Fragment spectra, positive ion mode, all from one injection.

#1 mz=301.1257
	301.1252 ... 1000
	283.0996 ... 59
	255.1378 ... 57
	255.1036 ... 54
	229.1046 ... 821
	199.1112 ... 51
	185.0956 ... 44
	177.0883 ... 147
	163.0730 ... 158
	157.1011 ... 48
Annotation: Likely formula C12H22O7 ([M+Na]+, ion C12H22NaO7+). Another ion of the same compound would help confirm this. Elutes at 4.2 min.

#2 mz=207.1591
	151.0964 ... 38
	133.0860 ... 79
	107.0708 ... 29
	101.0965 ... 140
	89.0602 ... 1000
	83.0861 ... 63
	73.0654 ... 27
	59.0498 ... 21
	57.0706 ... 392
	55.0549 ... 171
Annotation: Peaks explained: 89.0602 C4H9O2+, 57.0706 C4H9+, 55.0549 C4H7+. [M+H]+ of C10H22O4, probably Triethylene glycol monobutyl ether, CCCCOCCOCCOCCO. Class: Organooxygen compounds. Elutes at 4.4 min.
Ranked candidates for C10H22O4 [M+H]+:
- Triethylene glycol monobutyl ether, CCCCOCCOCCOCCO, p=0.86
- other, p=0.14

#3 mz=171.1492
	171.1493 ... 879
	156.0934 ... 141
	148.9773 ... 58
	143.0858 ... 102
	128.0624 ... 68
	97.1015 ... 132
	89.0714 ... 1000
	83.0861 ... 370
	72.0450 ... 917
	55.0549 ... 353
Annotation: Assigned ions: 89.0714 C3H9N2O+, 72.0450 C3H6NO+. Likely formula C9H18N2O ([M+H]+, ion C9H19N2O+). Elutes at 4.6 min.
Ranked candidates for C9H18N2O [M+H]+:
- 3-Cyclohexyl-1,1-dimethylurea, CN(C)C(=O)NC1CCCCC1, p=0.37
- other, p=0.63

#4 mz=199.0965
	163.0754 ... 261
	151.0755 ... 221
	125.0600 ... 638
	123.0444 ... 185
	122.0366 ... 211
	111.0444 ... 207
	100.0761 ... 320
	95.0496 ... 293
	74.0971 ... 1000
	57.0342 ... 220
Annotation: Peaks explained: 163.0754 C10H11O2+, 151.0755 C9H11O2+, 125.0600 C7H9O2+, 111.0444 C6H7O2+, 95.0496 C6H7O+, 57.0342 C3H5O+. Ion formula C10H15O4+; adduct and structure open. Elutes at 4.1 min.

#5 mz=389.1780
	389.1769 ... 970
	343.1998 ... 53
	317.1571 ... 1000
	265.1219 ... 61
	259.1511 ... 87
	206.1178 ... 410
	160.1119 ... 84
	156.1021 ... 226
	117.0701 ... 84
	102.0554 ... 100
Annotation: Main product ions: 317.1571 C13H26NaO7+, 259.1511 C11H24NaO5+, 117.0701 C9H9+. Ion formula probably C16H30NaO9+. Elutes at 4.6 min.

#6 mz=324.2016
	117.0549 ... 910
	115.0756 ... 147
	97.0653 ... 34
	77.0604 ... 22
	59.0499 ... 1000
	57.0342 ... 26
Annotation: Assigned ions: 117.0549 C5H9O3+, 115.0756 C6H11O2+, 59.0499 C3H7O+. Likely formula C14H26O7 ([M+NH4]+, ion C14H30NO7+). Elutes at 4.3 min.

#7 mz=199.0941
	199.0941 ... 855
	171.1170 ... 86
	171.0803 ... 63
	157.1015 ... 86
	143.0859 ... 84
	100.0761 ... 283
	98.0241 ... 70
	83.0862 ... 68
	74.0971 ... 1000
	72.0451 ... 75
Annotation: Ion formula C8H16NaO4+; adduct and structure open. Another ion of the same compound would help confirm this. Elutes at 4.3 min.

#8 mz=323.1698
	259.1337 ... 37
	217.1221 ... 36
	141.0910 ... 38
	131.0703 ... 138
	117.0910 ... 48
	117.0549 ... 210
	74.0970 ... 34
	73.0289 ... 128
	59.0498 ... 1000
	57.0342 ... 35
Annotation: Fragment formulas: 131.0703 C6H11O3+, 117.0910 C6H13O2+, 117.0549 C5H9O3+, 73.0289 C3H5O2+, 59.0498 C3H7O+. Likely formula C14H26O8 ([M+H]+, ion C14H27O8+). Elutes at 4.7 min.

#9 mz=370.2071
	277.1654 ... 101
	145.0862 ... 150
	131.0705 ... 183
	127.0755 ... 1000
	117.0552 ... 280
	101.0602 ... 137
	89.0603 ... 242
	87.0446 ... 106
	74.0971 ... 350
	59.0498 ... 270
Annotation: Assigned ions: 127.0755 C7H11O2+, 117.0552 C5H9O3+, 59.0498 C3H7O+. Ion formula probably C15H32NO9+. Elutes at 4.0 min.

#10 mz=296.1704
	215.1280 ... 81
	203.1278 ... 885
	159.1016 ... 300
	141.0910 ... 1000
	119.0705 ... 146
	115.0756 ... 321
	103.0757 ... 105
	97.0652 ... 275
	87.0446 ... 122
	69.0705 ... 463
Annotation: Fragment formulas: 203.1278 C10H19O4+, 141.0910 C8H13O2+, 69.0705 C5H9+. Likely formula C12H22O7 ([M+NH4]+, ion C12H26NO7+). Elutes at 4.4 min.

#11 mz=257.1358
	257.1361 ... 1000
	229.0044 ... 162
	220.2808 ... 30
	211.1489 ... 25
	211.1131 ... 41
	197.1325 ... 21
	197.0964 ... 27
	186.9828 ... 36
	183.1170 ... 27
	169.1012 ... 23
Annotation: Likely calcium adduct ion: CaC11H25N2S+. Elutes at 4.4 min.

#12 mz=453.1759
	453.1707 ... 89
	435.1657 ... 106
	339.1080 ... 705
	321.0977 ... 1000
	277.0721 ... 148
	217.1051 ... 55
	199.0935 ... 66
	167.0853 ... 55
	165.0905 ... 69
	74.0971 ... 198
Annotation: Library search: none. No formula scored well. Mass differences fit H2O to 435.1657. Elutes at 4.7 min.

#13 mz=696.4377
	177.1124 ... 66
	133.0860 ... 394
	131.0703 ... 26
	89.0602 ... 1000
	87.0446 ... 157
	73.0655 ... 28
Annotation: [M+NH4]+ of C30H62O16, probably HO-PEG15-OH, OCCOCCOCCOCCOCCOCCOCCOCCOCCOCCOCCOCCOCCOCCOCCO. Class: Organooxygen compounds. Elutes at 4.2 min.
Ranked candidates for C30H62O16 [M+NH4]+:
- HO-PEG15-OH, OCCOCCOCCOCCOCCOCCOCCOCCOCCOCCOCCOCCOCCOCCOCCO, p=0.89
- other, p=0.11

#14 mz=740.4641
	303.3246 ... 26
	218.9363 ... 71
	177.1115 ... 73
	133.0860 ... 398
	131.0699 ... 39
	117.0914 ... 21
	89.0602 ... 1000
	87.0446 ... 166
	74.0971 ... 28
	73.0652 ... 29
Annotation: Main product ions: 177.1115 C8H17O4+, 133.0860 C6H13O3+, 89.0602 C4H9O2+, 87.0446 C4H7O2+. [M+NH4]+ of C32H66O17, probably HO-PEG16-OH, OCCOCCOCCOCCOCCOCCOCCOCCOCCOCCOCCOCCOCCOCCOCCOCCO. Elutes at 4.3 min.
Ranked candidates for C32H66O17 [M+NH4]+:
- HO-PEG16-OH, OCCOCCOCCOCCOCCOCCOCCOCCOCCOCCOCCOCCOCCOCCOCCOCCO, p=0.84
- other, p=0.16

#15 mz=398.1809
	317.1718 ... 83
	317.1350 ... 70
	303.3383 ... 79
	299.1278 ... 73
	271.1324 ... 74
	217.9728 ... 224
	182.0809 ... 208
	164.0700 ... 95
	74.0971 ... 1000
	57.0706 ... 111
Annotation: Main product ions: 182.0809 C9H12NO3+, 74.0971 C4H12N+. Ion formula probably C19H28NO8+. Elutes at 4.3 min.

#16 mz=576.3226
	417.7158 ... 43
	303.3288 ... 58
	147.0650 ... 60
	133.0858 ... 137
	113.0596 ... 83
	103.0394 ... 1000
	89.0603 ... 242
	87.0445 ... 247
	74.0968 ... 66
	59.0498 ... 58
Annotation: Peaks explained: 147.0650 C6H11O4+, 133.0858 C6H13O3+, 113.0596 C6H9O2+, 103.0394 C4H7O3+, 89.0603 C4H9O2+, 87.0445 C4H7O2+. Likely formula C24H46O14 ([M+NH4]+, ion C24H50NO14+). Elutes at 4.3 min.
Ranked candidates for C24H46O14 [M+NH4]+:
- COC(=O)CCOCCOCCOCCOCCOCCOCCOCCOCCOCCOCC(=O)O, p=0.23
- CC(=O)OCCOCCOCCOCCOCCOCCOCCOCCOCCOCCOCC(=O)O, p=0.21
- O=CCOCCOCCOCCOCCOCCOCCOCCOCCOCCOCCOCC(=O)O, p=0.14
- other, p=0.42

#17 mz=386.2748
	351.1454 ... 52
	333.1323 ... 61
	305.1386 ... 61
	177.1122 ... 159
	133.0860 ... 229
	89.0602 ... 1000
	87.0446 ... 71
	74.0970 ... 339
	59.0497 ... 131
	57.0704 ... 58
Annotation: Peaks explained: 177.1122 C8H17O4+, 133.0860 C6H13O3+, 89.0602 C4H9O2+. Ion formula probably C17H40NO8+. Elutes at 4.0 min.

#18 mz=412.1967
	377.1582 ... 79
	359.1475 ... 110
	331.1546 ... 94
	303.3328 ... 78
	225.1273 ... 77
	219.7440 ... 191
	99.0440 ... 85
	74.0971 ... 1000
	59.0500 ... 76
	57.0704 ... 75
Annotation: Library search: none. No formula scored well. Fragments with one fitting formula: 99.0440 C5H7O2+. Elutes at 4.5 min.

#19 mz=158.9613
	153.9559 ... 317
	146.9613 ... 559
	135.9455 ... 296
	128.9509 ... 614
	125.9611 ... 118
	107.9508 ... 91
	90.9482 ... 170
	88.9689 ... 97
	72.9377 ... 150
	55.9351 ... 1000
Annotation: Likely inorganic or metal-containing ion. Elutes at 4.3 min.

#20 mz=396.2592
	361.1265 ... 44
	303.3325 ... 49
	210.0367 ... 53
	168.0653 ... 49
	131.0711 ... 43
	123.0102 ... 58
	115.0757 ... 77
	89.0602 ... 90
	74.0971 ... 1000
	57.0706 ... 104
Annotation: Ion formula probably C18H38NO8+. Another ion of the same compound would help confirm this. Elutes at 4.4 min.

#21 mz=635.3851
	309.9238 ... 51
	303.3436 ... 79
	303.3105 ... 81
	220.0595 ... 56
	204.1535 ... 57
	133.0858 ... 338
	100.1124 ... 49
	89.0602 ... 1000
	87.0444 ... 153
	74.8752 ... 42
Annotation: Assigned ions: 133.0858 C6H13O3+, 89.0602 C4H9O2+, 87.0444 C4H7O2+. [M+H]+ of C28H58O15, probably HO-PEG14-OH, OCCOCCOCCOCCOCCOCCOCCOCCOCCOCCOCCOCCOCCOCCO. Elutes at 4.1 min.
Ranked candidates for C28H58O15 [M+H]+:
- HO-PEG14-OH, OCCOCCOCCOCCOCCOCCOCCOCCOCCOCCOCCOCCOCCOCCO, p=0.80
- other, p=0.20

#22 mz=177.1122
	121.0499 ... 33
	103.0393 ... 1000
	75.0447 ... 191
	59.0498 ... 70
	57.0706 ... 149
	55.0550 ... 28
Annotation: Fragment formulas: 103.0393 C4H7O3+, 75.0447 C3H7O2+, 59.0498 C3H7O+, 57.0706 C4H9+. [M+H]+ of C8H16O4, probably (2-butoxyethoxy)acetic acid, CCCCOCCOCC(=O)O. Elutes at 4.4 min.
Ranked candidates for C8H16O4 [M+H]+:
- (2-butoxyethoxy)acetic acid, CCCCOCCOCC(=O)O, p=0.72
- other, p=0.28

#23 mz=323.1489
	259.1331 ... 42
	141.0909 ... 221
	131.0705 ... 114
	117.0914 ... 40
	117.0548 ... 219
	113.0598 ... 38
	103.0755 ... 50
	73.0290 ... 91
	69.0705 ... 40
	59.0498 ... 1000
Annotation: Likely formula C17H22O6 ([M+H]+, ion C17H23O6+). Elutes at 4.6 min.

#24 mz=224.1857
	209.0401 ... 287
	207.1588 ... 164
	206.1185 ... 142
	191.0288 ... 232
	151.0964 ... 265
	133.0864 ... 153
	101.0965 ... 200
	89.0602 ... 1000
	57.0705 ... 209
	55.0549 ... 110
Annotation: Fragment formulas: 151.0964 C6H15O4+, 101.0965 C6H13O+, 89.0602 C4H9O2+, 57.0705 C4H9+. [M+NH4]+ of C10H22O4, probably Triethylene glycol monobutyl ether, CCCCOCCOCCOCCO. Elutes at 4.4 min.
Ranked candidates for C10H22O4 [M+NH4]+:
- Triethylene glycol monobutyl ether, CCCCOCCOCCOCCO, p=0.77
- other, p=0.23

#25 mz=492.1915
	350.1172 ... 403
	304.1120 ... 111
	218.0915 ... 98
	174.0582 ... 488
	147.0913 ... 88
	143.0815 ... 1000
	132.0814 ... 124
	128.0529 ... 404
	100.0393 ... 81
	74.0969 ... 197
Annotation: Fragments: 350.1172 C16H20N3O4S+, 174.0582 C7H12NO2S+, 143.0815 C6H11N2O2+, 128.0529 C6H10NS+. [M+H]+ of C22H29N5O6S, probably CCN1CCN(C(=O)NC(C(=O)NCC2NC(C(=O)O)C(C)(C)S2)c2ccccc2)C(=O)C1=O. Elutes at 4.6 min.
Ranked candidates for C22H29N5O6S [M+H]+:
- CCN1CCN(C(=O)NC(C(=O)NCC2NC(C(=O)O)C(C)(C)S2)c2ccccc2)C(=O)C1=O, p=0.73
- other, p=0.27

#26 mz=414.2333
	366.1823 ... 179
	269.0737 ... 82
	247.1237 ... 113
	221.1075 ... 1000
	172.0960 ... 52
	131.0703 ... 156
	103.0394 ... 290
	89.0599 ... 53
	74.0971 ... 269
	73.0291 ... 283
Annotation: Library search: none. No formula scored well. Fragments with one fitting formula: 131.0703 C6H11O3+, 103.0394 C4H7O3+, 89.0599 C4H9O2+. Elutes at 4.1 min.

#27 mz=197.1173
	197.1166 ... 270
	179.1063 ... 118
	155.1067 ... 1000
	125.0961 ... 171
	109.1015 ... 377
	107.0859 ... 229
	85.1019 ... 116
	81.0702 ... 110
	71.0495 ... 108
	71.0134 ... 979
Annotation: Main product ions: 155.1067 C9H15O2+, 109.1015 C8H13+, 107.0859 C8H11+, 71.0134 C3H3O2+. Likely formula C11H16O3 ([M+H]+, ion C11H17O3+). Elutes at 4.5 min.

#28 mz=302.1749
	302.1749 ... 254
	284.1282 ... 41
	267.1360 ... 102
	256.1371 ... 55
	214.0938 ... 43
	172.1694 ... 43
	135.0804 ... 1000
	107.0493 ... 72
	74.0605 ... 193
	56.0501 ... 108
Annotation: Assigned ions: 135.0804 C9H11O+, 74.0605 C3H8NO+, 56.0501 C3H6N+. [M+H]+ of C18H23NO3, probably 4-[2-[4-(3-amino-2-hydroxypropoxy)phenyl]propan-2-yl]phenol, CC(C)(c1ccc(O)cc1)c1ccc(OCC(O)CN)cc1. Elutes at 4.7 min.
Ranked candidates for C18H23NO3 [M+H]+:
- 4-[2-[4-(3-amino-2-hydroxypropoxy)phenyl]propan-2-yl]phenol, CC(C)(c1ccc(O)cc1)c1ccc(OCC(O)CN)cc1, p=0.72
- other, p=0.28

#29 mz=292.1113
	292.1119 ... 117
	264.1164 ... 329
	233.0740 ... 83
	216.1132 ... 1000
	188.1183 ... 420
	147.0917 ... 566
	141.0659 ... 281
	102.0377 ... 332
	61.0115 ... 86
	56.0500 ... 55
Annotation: Assigned ions: 216.1132 C12H14N3O+, 147.0917 C9H11N2+. Likely formula C14H17N3O2S ([M+H]+, ion C14H18N3O2S+). Elutes at 4.6 min.

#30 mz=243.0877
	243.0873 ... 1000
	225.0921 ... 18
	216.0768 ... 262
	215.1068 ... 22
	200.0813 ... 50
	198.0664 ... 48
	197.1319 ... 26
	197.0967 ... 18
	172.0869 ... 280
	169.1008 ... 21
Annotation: Peaks explained: 216.0768 C11H10N3O2+, 200.0813 C11H10N3O+, 198.0664 C11H8N3O+, 172.0869 C10H10N3+. [M+H]+ of C12H10N4O2; best candidate, uncertain: lumichrome, Cc1cc2nc3[nH]c(=O)[nH]c(=O)c3nc2cc1C. Elutes at 4.6 min.
Ranked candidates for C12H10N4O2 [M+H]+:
- lumichrome, Cc1cc2nc3[nH]c(=O)[nH]c(=O)c3nc2cc1C, p=0.67
- 8,9-dimethyl-1H-pyrimido[5,4-c]cinnoline-2,4-dione, Cc1cc2nnc3c(=O)[nH]c(=O)[nH]c3c2cc1C, p=0.07
- other, p=0.26

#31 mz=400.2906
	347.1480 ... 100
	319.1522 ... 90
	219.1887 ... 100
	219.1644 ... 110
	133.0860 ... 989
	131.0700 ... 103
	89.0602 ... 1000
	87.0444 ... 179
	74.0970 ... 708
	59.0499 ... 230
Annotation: Fragment formulas: 133.0860 C6H13O3+, 131.0700 C6H11O3+, 89.0602 C4H9O2+, 87.0444 C4H7O2+, 59.0499 C3H7O+. Ion formula probably C18H42NO8+. Elutes at 4.6 min.

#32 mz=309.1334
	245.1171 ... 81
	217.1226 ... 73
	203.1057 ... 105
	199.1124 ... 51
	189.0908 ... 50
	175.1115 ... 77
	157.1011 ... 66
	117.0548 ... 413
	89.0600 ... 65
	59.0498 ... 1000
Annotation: Fragments: 245.1171 C15H17O3+, 175.1115 C12H15O+, 117.0548 C5H9O3+, 59.0498 C3H7O+. Likely formula C16H20O6 ([M+H]+, ion C16H21O6+). Elutes at 4.1 min.

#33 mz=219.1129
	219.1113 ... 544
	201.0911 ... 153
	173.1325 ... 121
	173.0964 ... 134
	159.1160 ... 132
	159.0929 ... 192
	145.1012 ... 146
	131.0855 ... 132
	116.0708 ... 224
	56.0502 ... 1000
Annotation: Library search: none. No formula scored well. Mass differences fit C2H4O2 to 159.0929. Fragments with one fitting formula: 145.1012 C11H13+, 131.0855 C10H11+. Elutes at 4.4 min.

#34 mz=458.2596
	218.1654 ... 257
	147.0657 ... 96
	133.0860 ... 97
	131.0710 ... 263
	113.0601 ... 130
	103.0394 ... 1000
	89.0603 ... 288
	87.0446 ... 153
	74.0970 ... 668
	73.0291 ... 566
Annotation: Fragment formulas: 103.0394 C4H7O3+, 73.0291 C3H5O2+. Ion formula probably C19H40NO11+. Elutes at 4.3 min.

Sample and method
Source given for the study: environmental samples
Instrument: Q Exactive HF
Study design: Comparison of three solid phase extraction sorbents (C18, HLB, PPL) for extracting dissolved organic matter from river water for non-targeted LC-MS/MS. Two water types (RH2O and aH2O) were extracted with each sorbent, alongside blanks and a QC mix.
Preparation in this study: Solid phase extraction of river water on C18, HLB or PPL cartridges; analysis by LC-MS/MS on a Q Exactive HF.
Extract: C18 solid phase extraction
Material: river water dissolved organic matter
Data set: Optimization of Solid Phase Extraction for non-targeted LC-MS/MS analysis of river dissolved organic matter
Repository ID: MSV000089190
